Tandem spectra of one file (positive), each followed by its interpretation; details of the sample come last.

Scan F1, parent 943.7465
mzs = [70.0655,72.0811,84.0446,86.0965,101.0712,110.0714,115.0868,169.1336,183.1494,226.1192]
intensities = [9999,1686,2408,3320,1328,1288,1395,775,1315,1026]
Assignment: Small ions: 169.1336 C9H17N2O+, 115.0868 C5H11N2O+, 110.0714 C5H8N3+, 101.0712 C4H9N2O+, 86.0965 C5H12N+, 84.0446 C4H6NO+, 72.0811 C4H10N+, 70.0655 C4H8N+. Commonly read as 86.0965 (leucine or isoleucine immonium), 84.0446 (glutamate or glutamine fragment), 70.0655 (proline immonium), though other structures fit. Formula: undetermined. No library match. Elutes at 232 s.

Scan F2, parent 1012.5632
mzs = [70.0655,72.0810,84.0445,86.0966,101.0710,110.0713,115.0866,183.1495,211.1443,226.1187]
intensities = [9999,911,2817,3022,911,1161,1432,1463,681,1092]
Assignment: Small ions: 115.0866 C5H11N2O+, 110.0713 C5H8N3+, 101.0710 C4H9N2O+, 86.0966 C5H12N+, 84.0445 C4H6NO+, 72.0810 C4H10N+, 70.0655 C4H8N+. Commonly read as 86.0966 (leucine or isoleucine immonium), 84.0445 (glutamate or glutamine fragment), 70.0655 (proline immonium), though other structures fit. Formula: undetermined. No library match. Elutes at 242 s.

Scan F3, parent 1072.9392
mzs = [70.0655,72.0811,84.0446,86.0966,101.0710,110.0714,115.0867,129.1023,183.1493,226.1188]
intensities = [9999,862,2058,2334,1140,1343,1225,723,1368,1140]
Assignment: Small ions: 129.1023 C6H13N2O+, 115.0867 C5H11N2O+, 110.0714 C5H8N3+, 101.0710 C4H9N2O+, 86.0966 C5H12N+, 84.0446 C4H6NO+, 72.0811 C4H10N+, 70.0655 C4H8N+. Commonly read as 86.0966 (leucine or isoleucine immonium), 84.0446 (glutamate or glutamine fragment), 70.0655 (proline immonium), though other structures fit. Formula: undetermined. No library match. Elutes at 244 s.

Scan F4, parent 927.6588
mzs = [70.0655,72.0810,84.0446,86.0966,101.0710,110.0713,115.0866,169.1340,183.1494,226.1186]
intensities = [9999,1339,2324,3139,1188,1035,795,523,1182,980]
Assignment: Small ions: 169.1340 C9H17N2O+, 115.0866 C5H11N2O+, 110.0713 C5H8N3+, 101.0710 C4H9N2O+, 86.0966 C5H12N+, 84.0446 C4H6NO+, 72.0810 C4H10N+, 70.0655 C4H8N+. Commonly read as 86.0966 (leucine or isoleucine immonium), 84.0446 (glutamate or glutamine fragment), 70.0655 (proline immonium), though other structures fit. Formula: undetermined. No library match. Elutes at 244 s.

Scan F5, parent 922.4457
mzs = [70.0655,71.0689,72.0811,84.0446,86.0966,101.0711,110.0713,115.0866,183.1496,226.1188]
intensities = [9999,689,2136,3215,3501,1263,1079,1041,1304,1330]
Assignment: Small ions: 115.0866 C5H11N2O+, 110.0713 C5H8N3+, 101.0711 C4H9N2O+, 86.0966 C5H12N+, 84.0446 C4H6NO+, 72.0811 C4H10N+, 70.0655 C4H8N+. Commonly read as 86.0966 (leucine or isoleucine immonium), 84.0446 (glutamate or glutamine fragment), 70.0655 (proline immonium), though other structures fit. Formula: undetermined. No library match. Elutes at 248 s.

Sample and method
Organism or sample type: Homo sapiens
Acquired on: Q Exactive
Material: human milk
Accession: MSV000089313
